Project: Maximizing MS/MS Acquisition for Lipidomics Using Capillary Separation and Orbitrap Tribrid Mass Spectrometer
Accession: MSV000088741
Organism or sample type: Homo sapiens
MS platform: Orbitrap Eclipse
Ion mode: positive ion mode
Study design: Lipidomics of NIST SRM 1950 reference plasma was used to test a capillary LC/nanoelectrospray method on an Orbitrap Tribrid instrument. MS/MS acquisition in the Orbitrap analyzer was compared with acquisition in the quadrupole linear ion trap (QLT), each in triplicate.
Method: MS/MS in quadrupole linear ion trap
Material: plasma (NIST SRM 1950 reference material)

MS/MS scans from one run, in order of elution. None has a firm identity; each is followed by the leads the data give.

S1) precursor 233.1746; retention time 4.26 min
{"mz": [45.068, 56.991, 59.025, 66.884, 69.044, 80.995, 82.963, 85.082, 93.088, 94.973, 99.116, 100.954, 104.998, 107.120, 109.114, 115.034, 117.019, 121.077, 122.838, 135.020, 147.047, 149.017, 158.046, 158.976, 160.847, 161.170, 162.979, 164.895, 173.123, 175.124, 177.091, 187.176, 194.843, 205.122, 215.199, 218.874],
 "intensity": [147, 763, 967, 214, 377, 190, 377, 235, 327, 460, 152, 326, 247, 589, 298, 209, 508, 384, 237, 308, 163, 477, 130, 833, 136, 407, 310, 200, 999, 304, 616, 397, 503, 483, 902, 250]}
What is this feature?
No formula scored well. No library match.

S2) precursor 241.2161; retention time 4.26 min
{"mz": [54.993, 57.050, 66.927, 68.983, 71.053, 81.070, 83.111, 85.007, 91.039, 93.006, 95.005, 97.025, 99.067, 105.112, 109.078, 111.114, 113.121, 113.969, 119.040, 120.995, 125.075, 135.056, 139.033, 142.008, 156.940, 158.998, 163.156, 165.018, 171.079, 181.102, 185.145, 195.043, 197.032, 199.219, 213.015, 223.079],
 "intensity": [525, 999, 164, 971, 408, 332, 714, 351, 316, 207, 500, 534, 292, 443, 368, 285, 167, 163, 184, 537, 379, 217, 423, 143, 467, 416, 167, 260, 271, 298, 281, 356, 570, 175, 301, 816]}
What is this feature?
No formula scored well. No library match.

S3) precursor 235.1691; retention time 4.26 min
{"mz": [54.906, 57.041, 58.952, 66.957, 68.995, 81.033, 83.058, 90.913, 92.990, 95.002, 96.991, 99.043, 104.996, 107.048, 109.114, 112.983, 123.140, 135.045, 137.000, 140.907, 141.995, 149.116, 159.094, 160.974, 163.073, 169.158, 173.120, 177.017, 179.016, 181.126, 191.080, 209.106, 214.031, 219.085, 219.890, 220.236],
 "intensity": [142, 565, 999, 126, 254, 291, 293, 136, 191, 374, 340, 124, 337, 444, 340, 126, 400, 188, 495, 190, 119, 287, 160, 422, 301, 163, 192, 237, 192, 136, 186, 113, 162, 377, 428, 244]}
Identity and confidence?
Tentative composition C15H23O2+. Much of the strong signal is not assigned to this ion.

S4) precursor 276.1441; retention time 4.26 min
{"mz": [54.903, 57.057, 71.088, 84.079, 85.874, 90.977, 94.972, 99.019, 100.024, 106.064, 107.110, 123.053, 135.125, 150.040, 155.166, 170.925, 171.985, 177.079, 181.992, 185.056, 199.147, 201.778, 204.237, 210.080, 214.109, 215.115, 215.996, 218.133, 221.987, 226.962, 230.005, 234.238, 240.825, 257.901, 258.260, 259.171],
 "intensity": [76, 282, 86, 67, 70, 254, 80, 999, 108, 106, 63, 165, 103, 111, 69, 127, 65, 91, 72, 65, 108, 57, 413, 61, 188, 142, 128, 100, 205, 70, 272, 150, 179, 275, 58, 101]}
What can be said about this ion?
Mass differences fit C2H8NO4P to 135.125. No formula scored well. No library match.

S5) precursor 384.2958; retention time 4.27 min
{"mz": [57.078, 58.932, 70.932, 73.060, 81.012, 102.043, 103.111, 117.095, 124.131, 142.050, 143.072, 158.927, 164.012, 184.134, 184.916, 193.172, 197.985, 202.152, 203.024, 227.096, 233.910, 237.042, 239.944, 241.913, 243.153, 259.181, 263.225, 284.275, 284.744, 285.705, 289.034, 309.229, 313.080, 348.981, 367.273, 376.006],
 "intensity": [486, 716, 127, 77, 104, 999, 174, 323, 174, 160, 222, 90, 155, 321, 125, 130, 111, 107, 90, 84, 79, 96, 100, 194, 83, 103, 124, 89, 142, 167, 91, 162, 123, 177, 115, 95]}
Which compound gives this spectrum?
No formula scored well. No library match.

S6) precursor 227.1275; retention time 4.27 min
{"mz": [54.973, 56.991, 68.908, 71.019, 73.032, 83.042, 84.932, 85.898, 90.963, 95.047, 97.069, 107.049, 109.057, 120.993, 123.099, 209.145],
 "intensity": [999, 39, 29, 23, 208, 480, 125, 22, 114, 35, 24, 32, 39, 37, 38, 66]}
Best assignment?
Ion formula C12H19O4+; adduct and structure open. A better scan would help confirm this. Much of the strong signal is not assigned to this ion.

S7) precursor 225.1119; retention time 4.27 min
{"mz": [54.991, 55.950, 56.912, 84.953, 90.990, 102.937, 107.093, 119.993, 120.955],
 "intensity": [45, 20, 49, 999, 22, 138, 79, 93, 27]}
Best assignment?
Ion formula C12H17O4+; adduct and structure open. A better scan would help confirm this. Much of the strong signal is not assigned to this ion.

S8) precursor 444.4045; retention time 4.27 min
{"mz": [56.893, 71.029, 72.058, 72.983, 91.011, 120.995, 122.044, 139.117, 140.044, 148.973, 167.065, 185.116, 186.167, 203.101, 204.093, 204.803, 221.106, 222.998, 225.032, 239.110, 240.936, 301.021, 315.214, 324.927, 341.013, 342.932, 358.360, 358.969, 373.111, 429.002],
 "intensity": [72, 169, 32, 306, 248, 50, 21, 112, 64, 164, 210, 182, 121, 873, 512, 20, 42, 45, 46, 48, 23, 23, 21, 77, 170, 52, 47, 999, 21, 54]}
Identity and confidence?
Tentative composition C26H54NO4+. Much of the strong signal is not assigned to this ion.

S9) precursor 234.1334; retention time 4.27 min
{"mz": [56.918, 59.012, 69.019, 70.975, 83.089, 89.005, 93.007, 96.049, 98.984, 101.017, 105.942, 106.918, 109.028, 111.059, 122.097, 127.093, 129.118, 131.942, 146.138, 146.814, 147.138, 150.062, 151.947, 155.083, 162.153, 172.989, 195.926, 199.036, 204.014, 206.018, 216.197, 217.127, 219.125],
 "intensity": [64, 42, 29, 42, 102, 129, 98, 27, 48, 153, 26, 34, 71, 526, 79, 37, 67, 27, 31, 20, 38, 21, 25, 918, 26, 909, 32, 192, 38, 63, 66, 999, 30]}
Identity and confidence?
Tentative composition C10H20NO5+. Much of the strong signal is not assigned to this ion.

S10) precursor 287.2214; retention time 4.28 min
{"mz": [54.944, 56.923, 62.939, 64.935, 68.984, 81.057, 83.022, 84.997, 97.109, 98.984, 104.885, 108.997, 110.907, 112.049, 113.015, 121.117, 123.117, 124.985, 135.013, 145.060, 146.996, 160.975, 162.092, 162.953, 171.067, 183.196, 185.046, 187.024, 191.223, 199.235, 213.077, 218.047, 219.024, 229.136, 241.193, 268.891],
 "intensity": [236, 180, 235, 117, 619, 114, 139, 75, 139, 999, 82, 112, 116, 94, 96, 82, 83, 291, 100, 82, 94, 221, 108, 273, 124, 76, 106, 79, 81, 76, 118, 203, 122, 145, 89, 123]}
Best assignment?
No formula scored well. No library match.

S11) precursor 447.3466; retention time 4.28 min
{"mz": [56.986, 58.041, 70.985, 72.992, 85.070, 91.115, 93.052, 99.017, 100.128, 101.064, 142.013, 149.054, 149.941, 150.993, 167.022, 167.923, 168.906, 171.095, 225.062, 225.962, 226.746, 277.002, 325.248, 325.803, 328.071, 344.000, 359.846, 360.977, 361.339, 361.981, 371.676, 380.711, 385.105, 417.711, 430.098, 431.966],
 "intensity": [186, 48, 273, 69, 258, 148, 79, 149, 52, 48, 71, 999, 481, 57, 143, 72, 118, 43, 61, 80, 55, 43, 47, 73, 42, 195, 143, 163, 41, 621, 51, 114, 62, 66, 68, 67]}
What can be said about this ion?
Tentative composition C28H47O4+. Much of the strong signal is not assigned to this ion.

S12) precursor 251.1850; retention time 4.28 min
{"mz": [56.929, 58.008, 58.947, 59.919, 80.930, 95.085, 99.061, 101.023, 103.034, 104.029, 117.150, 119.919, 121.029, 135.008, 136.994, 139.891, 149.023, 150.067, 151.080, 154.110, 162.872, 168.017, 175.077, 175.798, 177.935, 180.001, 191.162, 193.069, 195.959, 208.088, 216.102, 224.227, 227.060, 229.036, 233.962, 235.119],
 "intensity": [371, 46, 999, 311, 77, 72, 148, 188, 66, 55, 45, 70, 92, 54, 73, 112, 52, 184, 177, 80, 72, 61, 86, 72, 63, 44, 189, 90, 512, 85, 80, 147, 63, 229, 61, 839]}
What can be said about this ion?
No formula scored well. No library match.

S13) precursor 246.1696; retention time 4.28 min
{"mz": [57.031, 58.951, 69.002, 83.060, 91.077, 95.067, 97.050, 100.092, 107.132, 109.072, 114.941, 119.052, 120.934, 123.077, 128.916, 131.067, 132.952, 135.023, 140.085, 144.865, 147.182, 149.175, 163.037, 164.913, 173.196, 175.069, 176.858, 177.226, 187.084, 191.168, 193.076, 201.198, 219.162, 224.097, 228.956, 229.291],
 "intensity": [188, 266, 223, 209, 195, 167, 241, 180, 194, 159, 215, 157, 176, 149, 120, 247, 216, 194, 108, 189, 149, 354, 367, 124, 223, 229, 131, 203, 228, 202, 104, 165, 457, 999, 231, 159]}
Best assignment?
Tentative composition C12H24NO4+. Much of the strong signal is not assigned to this ion.

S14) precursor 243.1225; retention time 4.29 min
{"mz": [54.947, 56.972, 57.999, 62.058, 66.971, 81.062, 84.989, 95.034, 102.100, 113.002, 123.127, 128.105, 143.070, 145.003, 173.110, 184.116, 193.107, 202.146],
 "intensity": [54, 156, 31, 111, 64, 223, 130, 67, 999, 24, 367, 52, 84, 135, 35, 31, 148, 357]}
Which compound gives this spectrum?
Tentative composition C12H19O5+. This ion alone may not settle the call. Much of the strong signal is not assigned to this ion.

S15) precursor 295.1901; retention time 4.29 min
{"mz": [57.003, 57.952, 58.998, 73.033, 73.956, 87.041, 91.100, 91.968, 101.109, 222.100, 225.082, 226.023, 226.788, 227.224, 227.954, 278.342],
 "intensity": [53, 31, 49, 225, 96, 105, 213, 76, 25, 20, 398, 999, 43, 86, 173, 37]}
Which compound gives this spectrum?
Likely siloxane background ion. A better scan would help confirm this.
